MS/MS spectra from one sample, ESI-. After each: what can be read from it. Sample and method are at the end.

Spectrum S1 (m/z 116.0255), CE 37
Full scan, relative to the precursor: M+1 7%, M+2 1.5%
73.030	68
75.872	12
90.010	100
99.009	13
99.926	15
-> The ion is C6H2N3-. This scan alone may not settle the call. Much of the strong signal is not assigned to this ion. Eluted at 381 s.

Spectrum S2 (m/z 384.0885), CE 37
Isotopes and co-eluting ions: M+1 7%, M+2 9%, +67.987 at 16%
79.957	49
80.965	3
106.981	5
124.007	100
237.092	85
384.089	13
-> Ion C18H19NNaO5S-, likely [M+Na-2H]- of C18H21NO5S; structure open. Another ion of the same compound would help confirm this. (p = 0.75). Eluted at 391 s.
Annotated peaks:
  106.981 C2H3O3S-
  124.007 C2H6NO3S-
  237.092 C16H13O2-
  384.089 C18H19NNaO5S- precursor

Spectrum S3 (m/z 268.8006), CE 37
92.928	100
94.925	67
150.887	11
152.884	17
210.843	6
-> Reads as inorganic or metal-containing ion. (p = 0.80). Eluted at 394 s.

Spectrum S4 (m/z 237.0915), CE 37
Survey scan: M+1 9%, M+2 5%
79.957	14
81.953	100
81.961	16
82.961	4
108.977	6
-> Reads as inorganic or metal-containing ion. (p = 0.80). Eluted at 389 s.

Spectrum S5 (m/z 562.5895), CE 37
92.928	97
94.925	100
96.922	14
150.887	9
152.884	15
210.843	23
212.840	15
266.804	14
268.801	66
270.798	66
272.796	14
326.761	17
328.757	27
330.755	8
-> Reads as inorganic or metal-containing ion. (p = 0.80). Eluted at 405 s.

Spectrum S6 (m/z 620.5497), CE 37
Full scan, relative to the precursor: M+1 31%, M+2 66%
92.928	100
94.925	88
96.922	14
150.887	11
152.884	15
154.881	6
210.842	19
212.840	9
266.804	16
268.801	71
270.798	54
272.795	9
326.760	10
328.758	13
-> Reads as inorganic or metal-containing ion. (p = 0.80). Eluted at 406 s.

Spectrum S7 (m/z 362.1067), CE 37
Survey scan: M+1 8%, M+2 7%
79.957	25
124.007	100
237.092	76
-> Ion formula probably C18H20NO5S-. (p = 0.81). Eluted at 390 s.
Annotated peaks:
  124.007 C2H6NO3S-
  237.092 C16H13O2-

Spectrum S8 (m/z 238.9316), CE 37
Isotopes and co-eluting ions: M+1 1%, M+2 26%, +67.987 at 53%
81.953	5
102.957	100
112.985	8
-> Reads as inorganic or metal-containing ion. (p = 0.80). Eluted at 405 s.

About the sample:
Organism: Mus musculus
MS platform: Thermo Q Exactive Plus Orbitrap
Sample: time: 60 min after glutamine; material: primary hepatocytes; genotype: GLS2 knockout; treatment: 5 mM glutamine resupply after glutamine-free medium; chromatography: Other; HILICpak VT50 2D column (150 mm x 2.0 mm, 5 µm particle size, Shodex, Japan)
Project: GLS2KO vs WT mouse hepatocytes
